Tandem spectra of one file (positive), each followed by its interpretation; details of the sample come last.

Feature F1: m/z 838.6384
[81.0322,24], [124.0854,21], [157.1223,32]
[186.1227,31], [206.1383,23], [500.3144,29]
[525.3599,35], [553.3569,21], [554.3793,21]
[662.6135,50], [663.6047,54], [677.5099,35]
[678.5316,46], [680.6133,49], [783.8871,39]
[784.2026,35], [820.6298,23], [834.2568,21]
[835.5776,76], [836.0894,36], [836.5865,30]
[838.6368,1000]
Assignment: Composition C46H89NNaO10+; not identified further. Another ion of the same compound would help confirm this. RT 9.9 min.

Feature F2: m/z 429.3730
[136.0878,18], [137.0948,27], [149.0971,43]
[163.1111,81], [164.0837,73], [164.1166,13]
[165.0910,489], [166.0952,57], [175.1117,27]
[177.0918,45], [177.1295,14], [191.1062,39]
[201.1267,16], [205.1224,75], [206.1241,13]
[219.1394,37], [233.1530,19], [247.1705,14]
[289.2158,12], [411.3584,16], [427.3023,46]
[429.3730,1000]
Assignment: Likely formula C29H48O2 ([M+H]+, ion C29H49O2+). Likely class: Prenol lipids. RT 9.7 min.
Candidates for C29H48O2 [M+H]+, with the chance of each: 30% C=C(C)CCCC(C)CCCC(C)CCCC1(C)CCc2c(C)c(O)c(C)c(C)c2O1 | 3% C=C(C)C(CCC(C)CCCC(C)C)CCC1(C)CCc2c(C)c(O)c(C)c(C)c2O1 | 67% not listed
Assigned peaks: 429.3730 C29H49O2+ precursor | 205.1224 C13H17O2+ | 191.1062 C12H15O2+ | 177.0918 C11H13O2+ | 175.1117 C12H15O+ | 165.0910 C10H13O2+ | 164.0837 C10H12O2+• | 163.1111 C11H15O+ | 149.0971 C10H13O+

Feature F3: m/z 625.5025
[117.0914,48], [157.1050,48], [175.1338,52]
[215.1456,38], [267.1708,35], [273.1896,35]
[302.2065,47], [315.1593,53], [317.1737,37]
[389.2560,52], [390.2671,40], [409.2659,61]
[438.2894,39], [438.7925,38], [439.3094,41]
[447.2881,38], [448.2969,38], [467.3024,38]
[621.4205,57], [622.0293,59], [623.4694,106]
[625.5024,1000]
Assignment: Small ions: 117.0914 C6H13O2+. Formula: undetermined. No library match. RT 9.6 min.

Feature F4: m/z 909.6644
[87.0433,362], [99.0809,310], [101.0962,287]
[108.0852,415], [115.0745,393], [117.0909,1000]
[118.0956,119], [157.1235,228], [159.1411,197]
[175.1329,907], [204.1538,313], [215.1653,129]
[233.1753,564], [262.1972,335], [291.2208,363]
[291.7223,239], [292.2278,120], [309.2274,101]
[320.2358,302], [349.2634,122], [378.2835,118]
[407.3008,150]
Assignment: Small ions: 117.0909 C6H13O2+, 101.0962 C6H13O+, 99.0809 C6H11O+. Formula: undetermined. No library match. RT 9.5 min.

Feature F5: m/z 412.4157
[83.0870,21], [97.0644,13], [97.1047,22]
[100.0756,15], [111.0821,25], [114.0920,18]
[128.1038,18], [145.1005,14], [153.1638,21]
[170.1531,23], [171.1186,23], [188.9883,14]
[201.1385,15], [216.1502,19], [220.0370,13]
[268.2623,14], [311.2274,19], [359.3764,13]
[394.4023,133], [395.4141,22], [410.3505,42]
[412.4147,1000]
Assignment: Tentative composition C26H54NO2+. RT 9.5 min.

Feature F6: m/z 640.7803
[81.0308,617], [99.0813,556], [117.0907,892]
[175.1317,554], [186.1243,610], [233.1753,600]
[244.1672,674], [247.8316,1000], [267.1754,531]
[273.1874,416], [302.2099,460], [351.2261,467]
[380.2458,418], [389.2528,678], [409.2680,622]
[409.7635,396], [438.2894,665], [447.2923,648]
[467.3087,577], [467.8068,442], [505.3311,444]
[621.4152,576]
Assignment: Small ions: 99.0813 C6H11O+. Formula: undetermined. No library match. RT 9.8 min.

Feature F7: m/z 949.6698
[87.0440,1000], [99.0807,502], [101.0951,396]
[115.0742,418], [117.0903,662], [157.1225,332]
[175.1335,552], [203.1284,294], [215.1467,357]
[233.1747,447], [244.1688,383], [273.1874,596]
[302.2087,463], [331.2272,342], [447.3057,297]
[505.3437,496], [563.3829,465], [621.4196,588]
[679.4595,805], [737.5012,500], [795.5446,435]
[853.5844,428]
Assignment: Small ions: 157.1225 C9H17O2+, 99.0807 C6H11O+, 87.0440 C4H7O2+. Formula: undetermined. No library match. RT 9.8 min.

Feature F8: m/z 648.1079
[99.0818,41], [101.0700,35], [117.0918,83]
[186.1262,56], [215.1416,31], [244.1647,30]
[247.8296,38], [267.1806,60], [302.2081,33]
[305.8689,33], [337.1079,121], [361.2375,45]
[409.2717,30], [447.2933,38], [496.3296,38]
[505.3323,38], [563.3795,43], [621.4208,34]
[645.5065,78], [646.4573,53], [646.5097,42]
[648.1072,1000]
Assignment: Small ions: 117.0918 C6H13O2+. Formula: undetermined. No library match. RT 9.7 min.

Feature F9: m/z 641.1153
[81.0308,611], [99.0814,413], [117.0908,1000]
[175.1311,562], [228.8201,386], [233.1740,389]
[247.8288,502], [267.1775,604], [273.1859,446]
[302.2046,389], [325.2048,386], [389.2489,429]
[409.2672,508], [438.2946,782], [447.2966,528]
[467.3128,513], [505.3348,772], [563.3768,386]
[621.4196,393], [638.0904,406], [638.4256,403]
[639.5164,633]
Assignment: Tentative composition C30H25O16+. This scan alone may not settle the call. Much of the strong signal is not assigned to this ion. RT 9.8 min.

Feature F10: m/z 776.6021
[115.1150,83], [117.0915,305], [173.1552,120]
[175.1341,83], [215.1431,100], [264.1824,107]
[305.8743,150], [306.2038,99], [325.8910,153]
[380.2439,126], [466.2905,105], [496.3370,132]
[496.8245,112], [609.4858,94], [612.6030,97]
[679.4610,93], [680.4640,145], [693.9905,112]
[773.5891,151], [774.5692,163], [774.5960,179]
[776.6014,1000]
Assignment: Composition C44H83NNaO8+; not identified further. Another ion of the same compound would help confirm this. RT 9.8 min.

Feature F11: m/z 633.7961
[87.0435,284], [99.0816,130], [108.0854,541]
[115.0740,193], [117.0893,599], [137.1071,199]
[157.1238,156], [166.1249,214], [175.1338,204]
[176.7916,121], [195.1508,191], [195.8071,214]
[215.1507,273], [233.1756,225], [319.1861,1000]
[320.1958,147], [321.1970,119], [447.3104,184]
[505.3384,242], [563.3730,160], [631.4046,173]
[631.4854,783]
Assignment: Small ions: 137.1071 C8H13N2+, 87.0435 C4H7O2+. Formula: undetermined. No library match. RT 9.8 min.

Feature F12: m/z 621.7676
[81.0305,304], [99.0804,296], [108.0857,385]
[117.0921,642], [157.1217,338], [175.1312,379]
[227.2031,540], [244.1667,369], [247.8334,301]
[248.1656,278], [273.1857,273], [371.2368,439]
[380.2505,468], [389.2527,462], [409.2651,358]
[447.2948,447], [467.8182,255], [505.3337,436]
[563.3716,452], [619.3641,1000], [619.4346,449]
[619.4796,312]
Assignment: Small ions: 99.0804 C6H11O+. Formula: undetermined. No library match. RT 9.6 min.

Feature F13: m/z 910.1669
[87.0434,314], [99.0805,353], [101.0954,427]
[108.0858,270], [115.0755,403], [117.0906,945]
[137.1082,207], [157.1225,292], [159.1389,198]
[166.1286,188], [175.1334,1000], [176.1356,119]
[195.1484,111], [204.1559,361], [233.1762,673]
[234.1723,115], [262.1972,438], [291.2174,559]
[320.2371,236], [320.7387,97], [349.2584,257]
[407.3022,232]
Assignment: Small ions: 157.1225 C9H17O2+, 115.0755 C6H11O2+, 99.0805 C6H11O+, 87.0434 C4H7O2+. Formula: undetermined. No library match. RT 9.6 min.

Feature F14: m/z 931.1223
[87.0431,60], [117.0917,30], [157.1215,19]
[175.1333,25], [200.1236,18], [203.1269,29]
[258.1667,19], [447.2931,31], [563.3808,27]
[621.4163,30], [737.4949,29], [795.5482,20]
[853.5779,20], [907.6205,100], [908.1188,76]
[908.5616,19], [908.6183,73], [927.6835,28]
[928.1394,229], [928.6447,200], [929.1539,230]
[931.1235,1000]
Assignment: Small ions: 117.0917 C6H13O2+. Formula: undetermined. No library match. RT 9.7 min.

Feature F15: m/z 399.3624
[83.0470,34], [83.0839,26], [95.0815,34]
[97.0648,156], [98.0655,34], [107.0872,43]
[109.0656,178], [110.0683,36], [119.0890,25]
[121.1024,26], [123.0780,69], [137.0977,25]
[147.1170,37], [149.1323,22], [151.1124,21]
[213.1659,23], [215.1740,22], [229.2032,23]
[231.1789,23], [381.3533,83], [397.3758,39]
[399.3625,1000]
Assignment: Likely formula C28H46O ([M+H]+, ion C28H47O+). RT 9.6 min.

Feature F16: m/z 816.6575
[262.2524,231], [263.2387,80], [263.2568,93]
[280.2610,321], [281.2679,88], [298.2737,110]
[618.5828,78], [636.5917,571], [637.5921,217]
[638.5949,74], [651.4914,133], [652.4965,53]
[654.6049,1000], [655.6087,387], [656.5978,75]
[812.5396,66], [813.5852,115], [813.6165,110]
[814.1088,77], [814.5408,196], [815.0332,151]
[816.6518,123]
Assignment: Tentatively the lipid HexCer 40:1;O4 (C46H89NO10, [M+H]+). RT 9.9 min.
Assigned peaks: 816.6518 C46H90NO10+ precursor | 656.5978 C43H78NO3+ | 654.6049 C40H80NO5+ | 636.5917 C40H78NO4+ | 618.5828 C40H76NO3+ | 298.2737 C18H36NO2+ | 262.2524 C18H32N+

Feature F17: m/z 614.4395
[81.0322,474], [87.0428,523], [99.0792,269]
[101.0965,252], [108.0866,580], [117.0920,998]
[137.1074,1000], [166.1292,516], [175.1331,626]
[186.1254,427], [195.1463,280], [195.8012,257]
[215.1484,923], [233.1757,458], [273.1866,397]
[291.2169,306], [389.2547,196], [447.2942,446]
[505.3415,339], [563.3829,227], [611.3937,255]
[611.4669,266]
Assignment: Small ions: 137.1074 C8H13N2+, 101.0965 C6H13O+. Formula: undetermined. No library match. RT 9.5 min.

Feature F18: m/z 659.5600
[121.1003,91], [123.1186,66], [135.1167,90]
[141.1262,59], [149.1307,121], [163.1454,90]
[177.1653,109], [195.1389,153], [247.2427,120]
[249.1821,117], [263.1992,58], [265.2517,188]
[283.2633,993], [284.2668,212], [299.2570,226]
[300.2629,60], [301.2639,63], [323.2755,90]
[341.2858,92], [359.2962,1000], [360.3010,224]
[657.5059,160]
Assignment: Likely formula C42H74O5 ([M+H]+, ion C42H75O5+). Likely class: Steroids and steroid derivatives. RT 9.7 min.
Assigned peaks: 359.2962 C24H39O2+ | 299.2570 C18H35O3+ | 283.2633 C18H35O2+ | 265.2517 C18H33O+ | 247.2427 C18H31+ | 195.1389 C12H19O2+ | 135.1167 C10H15+ | 121.1003 C9H13+

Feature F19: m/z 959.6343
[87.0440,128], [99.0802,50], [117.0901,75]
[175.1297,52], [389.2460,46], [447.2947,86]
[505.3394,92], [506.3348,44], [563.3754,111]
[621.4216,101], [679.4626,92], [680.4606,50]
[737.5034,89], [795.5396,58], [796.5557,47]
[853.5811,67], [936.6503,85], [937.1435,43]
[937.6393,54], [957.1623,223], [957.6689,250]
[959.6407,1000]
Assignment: Small ions: 87.0440 C4H7O2+. Formula: undetermined. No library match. RT 9.9 min.

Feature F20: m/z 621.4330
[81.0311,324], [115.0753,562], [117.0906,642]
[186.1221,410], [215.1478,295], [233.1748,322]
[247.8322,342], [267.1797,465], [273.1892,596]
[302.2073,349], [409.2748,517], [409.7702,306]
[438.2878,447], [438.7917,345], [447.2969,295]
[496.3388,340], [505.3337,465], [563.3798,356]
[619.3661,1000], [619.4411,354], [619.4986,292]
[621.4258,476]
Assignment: Small ions: 115.0753 C6H11O2+. Formula: undetermined. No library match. RT 9.5 min.

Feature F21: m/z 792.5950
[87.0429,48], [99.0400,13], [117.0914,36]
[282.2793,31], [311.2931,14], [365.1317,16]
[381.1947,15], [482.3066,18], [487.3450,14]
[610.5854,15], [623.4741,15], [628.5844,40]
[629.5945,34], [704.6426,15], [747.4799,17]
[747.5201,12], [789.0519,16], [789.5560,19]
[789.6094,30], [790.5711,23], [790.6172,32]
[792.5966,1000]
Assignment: Tentative composition C44H83NNaO9+. Another ion of the same compound would help confirm this. RT 9.7 min.

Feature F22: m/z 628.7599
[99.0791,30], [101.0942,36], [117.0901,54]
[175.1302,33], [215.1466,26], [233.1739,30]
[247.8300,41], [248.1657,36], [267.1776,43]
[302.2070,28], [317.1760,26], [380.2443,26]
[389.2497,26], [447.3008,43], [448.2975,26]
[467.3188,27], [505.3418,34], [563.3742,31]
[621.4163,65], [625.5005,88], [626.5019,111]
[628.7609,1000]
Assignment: Likely inorganic or metal-containing ion. This scan alone may not settle the call. RT 9.5 min.

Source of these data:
Organism or sample type: Homo sapiens
Mass spectrometer: maXis
Material: feces
Study: Danone fermentation study
